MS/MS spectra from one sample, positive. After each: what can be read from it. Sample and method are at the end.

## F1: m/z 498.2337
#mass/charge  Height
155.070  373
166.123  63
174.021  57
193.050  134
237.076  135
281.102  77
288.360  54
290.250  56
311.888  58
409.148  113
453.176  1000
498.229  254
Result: Ion formula probably C24H36NO10+. This spectrum alone may not be enough to confirm it. Elutes at 8.6 min.
Annotated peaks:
  155.070 C8H11O3+
  166.123 C10H16NO+
  193.050 C10H9O4+
  237.076 C12H13O5+
  281.102 C14H17O6+
  453.176 C22H29O10+ loss of C2H7N
  498.229 precursor

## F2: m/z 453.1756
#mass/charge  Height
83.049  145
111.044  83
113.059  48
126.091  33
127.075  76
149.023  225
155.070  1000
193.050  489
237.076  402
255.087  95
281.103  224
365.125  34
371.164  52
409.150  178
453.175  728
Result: Ion formula probably C22H29O10+. Elutes at 8.7 min.
Annotated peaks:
  83.049 C5H7O+
  111.044 C6H7O2+
  113.059 C6H9O2+
  127.075 C7H11O2+
  149.023 C8H5O3+
  155.070 C8H11O3+
  193.050 C10H9O4+
  237.076 C12H13O5+
  255.087 C12H15O6+
  281.103 C14H17O6+
  409.150 C20H25O9+ loss of C2H4O
  453.175 precursor

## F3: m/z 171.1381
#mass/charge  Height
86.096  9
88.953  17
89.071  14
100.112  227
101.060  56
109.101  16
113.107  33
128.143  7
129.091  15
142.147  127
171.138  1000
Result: Likely formula C10H18O2 ([M+H]+, ion C10H19O2+). Elutes at 8.7 min.

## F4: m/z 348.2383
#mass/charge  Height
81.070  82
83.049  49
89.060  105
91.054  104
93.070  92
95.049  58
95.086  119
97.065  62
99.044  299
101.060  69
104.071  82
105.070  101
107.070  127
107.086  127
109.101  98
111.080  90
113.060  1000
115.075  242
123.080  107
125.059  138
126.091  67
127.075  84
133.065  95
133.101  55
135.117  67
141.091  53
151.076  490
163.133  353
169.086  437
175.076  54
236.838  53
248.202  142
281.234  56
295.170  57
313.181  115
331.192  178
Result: Ion formula probably C17H34NO6+. Elutes at 8.7 min.
Annotated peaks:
  81.070 C6H9+
  83.049 C5H7O+
  89.060 C4H9O2+
  91.054 C7H7+
  93.070 C7H9+
  95.049 C6H7O+
  95.086 C7H11+
  97.065 C6H9O+
  99.044 C5H7O2+
  101.060 C5H9O2+
  105.070 C8H9+
  107.070 C4H11O3+
  107.086 C8H11+
  109.101 C8H13+
  111.080 C7H11O+
  113.060 C6H9O2+
  115.075 C6H11O2+
  123.080 C8H11O+
  125.059 C7H9O2+
  127.075 C7H11O2+
  133.065 C9H9O+
  133.101 C10H13+
  135.117 C10H15+
  141.091 C8H13O2+
  151.076 C9H11O2+
  163.133 C8H19O3+
  169.086 C9H13O3+
  175.076 C11H11O2+

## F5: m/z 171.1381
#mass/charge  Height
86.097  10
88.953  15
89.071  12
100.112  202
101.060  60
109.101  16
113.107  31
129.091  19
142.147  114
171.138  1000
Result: Likely formula C10H18O2 ([M+H]+, ion C10H19O2+). Elutes at 8.8 min.

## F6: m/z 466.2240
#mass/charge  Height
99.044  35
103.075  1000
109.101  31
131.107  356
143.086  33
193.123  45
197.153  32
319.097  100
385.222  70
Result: Low-mass fragments fit 131.107 C7H15O2+, 103.075 C5H11O2+. Formula candidates: C22H37NNaO6S+ (score 0.12, explains 89%). Elutes at 9.0 min.

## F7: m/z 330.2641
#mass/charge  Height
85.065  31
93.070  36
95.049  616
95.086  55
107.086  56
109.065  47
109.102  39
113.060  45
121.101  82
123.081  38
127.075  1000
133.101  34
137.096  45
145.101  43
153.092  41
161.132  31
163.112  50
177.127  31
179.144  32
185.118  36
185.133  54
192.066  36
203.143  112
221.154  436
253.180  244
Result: Likely formula C18H32O4 ([M+NH4]+, ion C18H36NO4+). Elutes at 9.0 min.
Annotated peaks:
  95.049 C6H7O+
  95.086 C7H11+
  107.086 C8H11+
  109.065 C7H9O+
  113.060 C6H9O2+
  121.101 C9H13+
  127.075 C7H11O2+
  137.096 C9H13O+
  145.101 C11H13+
  163.112 C11H15O+
  253.180 C15H25O3+ loss of C3H11NO

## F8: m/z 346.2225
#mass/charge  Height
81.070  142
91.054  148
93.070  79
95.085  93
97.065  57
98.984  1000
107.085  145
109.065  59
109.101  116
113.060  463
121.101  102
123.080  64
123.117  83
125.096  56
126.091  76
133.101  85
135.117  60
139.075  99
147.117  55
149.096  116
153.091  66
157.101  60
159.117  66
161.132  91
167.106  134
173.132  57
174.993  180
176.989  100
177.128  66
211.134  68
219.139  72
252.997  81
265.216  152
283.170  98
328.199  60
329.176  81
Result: Likely formula C17H28O6 ([M+NH4]+, ion C17H32NO6+). This scan alone may not settle the call. Elutes at 9.4 min.
Annotated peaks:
  81.070 C6H9+
  91.054 C7H7+
  93.070 C7H9+
  95.085 C7H11+
  97.065 C6H9O+
  107.085 C8H11+
  109.065 C7H9O+
  109.101 C8H13+
  113.060 C6H9O2+
  121.101 C9H13+
  123.080 C8H11O+
  123.117 C9H15+
  125.096 C8H13O+
  133.101 C10H13+
  135.117 C10H15+
  139.075 C8H11O2+
  147.117 C11H15+
  149.096 C10H13O+
  153.091 C9H13O2+
  157.101 C12H13+
  159.117 C12H15+
  161.132 C12H17+
  167.106 C10H15O2+
  173.132 C13H17+
  177.128 C12H17O+
  211.134 C12H19O3+
  219.139 C14H19O2+

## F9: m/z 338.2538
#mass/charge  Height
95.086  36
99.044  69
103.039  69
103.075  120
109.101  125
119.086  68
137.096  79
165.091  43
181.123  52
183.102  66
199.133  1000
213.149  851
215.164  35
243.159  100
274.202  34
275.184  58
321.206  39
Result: Likely formula C16H32O6 ([M+NH4]+, ion C16H36NO6+). Much of the strong signal is not assigned to this ion. Elutes at 9.4 min.

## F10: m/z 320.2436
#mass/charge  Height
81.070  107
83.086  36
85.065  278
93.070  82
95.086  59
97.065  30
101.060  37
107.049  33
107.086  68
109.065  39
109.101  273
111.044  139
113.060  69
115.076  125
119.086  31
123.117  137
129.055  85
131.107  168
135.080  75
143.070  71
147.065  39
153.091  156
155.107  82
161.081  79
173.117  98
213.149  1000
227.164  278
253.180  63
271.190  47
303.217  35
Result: Ion formula probably C16H34NO5+. This ion alone may not settle the call. Elutes at 9.6 min.
Annotated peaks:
  81.070 C6H9+
  85.065 C5H9O+
  93.070 C7H9+
  95.086 C7H11+
  107.086 C8H11+
  109.101 C8H13+
  111.044 C6H7O2+
  113.060 C6H9O2+
  115.076 C6H11O2+
  123.117 C9H15+
  129.055 C6H9O3+
  131.107 C7H15O2+
  135.080 C9H11O+
  143.070 C7H11O3+
  153.091 C9H13O2+
  155.107 C9H15O2+
  161.081 C7H13O4+
  173.117 C9H17O3+
  227.164 C13H23O3+ loss of C3H11NO2
  253.180 C15H25O3+ loss of CH9NO2
  271.190 C15H27O4+ loss of CH7NO

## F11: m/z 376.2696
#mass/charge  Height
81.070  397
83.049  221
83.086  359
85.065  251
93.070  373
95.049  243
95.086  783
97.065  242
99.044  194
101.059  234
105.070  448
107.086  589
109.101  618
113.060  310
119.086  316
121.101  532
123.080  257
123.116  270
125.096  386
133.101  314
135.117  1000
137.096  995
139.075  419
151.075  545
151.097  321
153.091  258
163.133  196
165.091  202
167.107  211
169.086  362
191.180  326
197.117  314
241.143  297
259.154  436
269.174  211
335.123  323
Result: Ion formula probably C19H38NO6+. Elutes at 9.9 min.
Annotated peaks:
  81.070 C6H9+
  83.049 C5H7O+
  83.086 C6H11+
  85.065 C5H9O+
  93.070 C7H9+
  95.049 C6H7O+
  95.086 C7H11+
  97.065 C6H9O+
  99.044 C5H7O2+
  101.059 C5H9O2+
  105.070 C8H9+
  107.086 C8H11+
  109.101 C8H13+
  113.060 C6H9O2+
  119.086 C9H11+
  121.101 C9H13+
  123.080 C8H11O+
  123.116 C9H15+
  125.096 C8H13O+
  133.101 C10H13+
  135.117 C10H15+
  137.096 C9H13O+
  139.075 C8H11O2+
  151.075 C9H11O2+
  151.097 C6H15O4+
  153.091 C9H13O2+
  163.133 C8H19O3+
  165.091 C10H13O2+
  167.107 C10H15O2+
  169.086 C9H13O3+
  191.180 C14H23+
  197.117 C11H17O3+
  259.154 C13H23O5+

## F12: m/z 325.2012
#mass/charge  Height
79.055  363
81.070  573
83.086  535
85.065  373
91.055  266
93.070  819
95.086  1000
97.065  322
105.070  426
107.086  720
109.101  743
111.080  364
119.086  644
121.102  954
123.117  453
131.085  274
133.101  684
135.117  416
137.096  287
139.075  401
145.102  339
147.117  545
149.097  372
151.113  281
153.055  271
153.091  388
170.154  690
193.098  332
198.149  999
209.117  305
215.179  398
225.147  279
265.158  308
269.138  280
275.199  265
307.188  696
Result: Likely formula C18H28O5 ([M+H]+, ion C18H29O5+). Elutes at 10.0 min.
Annotated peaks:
  79.055 C6H7+
  81.070 C6H9+
  83.086 C6H11+
  85.065 C5H9O+
  91.055 C7H7+
  93.070 C7H9+
  95.086 C7H11+
  97.065 C6H9O+
  105.070 C8H9+
  107.086 C8H11+
  109.101 C8H13+
  111.080 C7H11O+
  119.086 C9H11+
  121.102 C9H13+
  123.117 C9H15+
  131.085 C10H11+
  133.101 C10H13+
  135.117 C10H15+
  137.096 C9H13O+
  139.075 C8H11O2+
  145.102 C11H13+
  147.117 C11H15+
  149.097 C10H13O+
  151.113 C10H15O+
  153.055 C8H9O3+
  153.091 C9H13O2+
  209.117 C12H17O3+
  215.179 C16H23+
  269.138 C14H21O5+ loss of C4H8
Possible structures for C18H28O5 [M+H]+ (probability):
  Hymeglusin, CC(=CC(=O)O)C=C(C)CC(C)CCCCC1OC(=O)C1CO: 0.19
  other: 0.81

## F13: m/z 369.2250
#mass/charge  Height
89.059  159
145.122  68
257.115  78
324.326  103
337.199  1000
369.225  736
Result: Likely formula C18H34O6 ([M+Na]+, ion C18H34NaO6+). Elutes at 10.0 min.
Annotated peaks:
  145.122 C8H17O2+
  337.199 C17H30NaO5+ loss of CH4O
  369.225 precursor

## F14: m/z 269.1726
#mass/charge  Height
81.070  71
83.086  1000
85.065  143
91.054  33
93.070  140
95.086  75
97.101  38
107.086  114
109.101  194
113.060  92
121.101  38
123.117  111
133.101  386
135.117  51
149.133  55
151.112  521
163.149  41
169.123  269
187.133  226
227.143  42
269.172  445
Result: Ion formula probably C13H26NaO4+. This scan alone may not settle the call. Elutes at 10.0 min.
Annotated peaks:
  81.070 C6H9+
  83.086 C6H11+
  85.065 C5H9O+
  93.070 C7H9+
  95.086 C7H11+
  107.086 C8H11+
  109.101 C8H13+
  113.060 C6H9O2+
  123.117 C9H15+
  133.101 C10H13+
  135.117 C10H15+
  149.133 C11H17+
  151.112 C10H15O+
  163.149 C12H19+
  169.123 C10H17O2+
  187.133 C10H19O3+ loss of C3H7NaO
  269.172 precursor

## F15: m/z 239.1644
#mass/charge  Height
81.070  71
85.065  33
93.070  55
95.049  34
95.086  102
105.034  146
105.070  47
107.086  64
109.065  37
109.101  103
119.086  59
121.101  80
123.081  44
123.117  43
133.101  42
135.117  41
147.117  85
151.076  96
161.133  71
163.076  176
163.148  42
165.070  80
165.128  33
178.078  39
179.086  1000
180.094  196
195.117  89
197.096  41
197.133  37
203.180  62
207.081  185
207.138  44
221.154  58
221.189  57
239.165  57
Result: Ion formula C14H23O3+; adduct and structure open. Much of the strong signal is not assigned to this ion. Elutes at 10.1 min.

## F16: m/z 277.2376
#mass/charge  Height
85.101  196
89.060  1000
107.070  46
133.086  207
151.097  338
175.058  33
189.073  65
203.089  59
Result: [M+H]+ of C15H32O4, probably 2-[2-(2-nonoxyethoxy)ethoxy]ethanol, CCCCCCCCCOCCOCCOCCO. Class: Organooxygen compounds. Elutes at 10.1 min.
Annotated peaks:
  85.101 C6H13+
  107.070 C4H11O3+
  151.097 C6H15O4+
Possible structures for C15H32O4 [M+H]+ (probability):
  2-[2-(2-nonoxyethoxy)ethoxy]ethanol, CCCCCCCCCOCCOCCOCCO: 0.73
  2-[2-[2-(2-methyloctoxy)ethoxy]ethoxy]ethanol, CCCCCCC(C)COCCOCCOCCO: 0.03
  other: 0.24

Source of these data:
Source given for the study: environmental samples
Instrument: Q Exactive
Setting: coral reef
Material: reef water dissolved organic matter
Data set: Moorea2021 Diel PearlJam Recharge
Tags: Coral reefs, DOM
Accession: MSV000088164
